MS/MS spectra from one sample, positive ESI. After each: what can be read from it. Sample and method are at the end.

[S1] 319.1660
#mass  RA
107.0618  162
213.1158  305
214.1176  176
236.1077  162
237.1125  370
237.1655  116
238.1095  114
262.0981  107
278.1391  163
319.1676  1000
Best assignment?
No confident formula. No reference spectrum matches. RT 13.2 min.

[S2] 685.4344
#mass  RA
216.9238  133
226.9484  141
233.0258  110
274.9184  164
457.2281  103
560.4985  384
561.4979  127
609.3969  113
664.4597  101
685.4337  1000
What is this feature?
The ion is C42H63NaO4P+. This ion alone may not settle the call. RT 12.5 min.

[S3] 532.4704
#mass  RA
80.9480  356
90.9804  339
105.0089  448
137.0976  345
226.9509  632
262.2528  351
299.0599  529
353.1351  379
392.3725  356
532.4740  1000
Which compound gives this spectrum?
Tentative composition C32H63NNaO3+. This ion alone may not settle the call. Much of the strong signal is not assigned to this ion. RT 11.3 min.

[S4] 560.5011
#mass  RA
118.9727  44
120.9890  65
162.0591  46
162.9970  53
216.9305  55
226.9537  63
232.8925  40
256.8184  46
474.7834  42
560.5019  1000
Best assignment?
The ion is C34H67NNaO3+. This ion alone may not settle the call. RT 12.5 min.

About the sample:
Species: Homo sapiens
MS platform: maXis
Preparation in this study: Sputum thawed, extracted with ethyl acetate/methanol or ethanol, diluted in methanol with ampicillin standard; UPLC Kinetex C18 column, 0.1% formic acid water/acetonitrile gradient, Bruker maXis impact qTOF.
Sample: material: sputum; method: C18 reversed-phase, positive ESI, maXis qTOF
Project: Cross Sectional CF Sputum Samples
Tags: cystic fibrosis, sputum
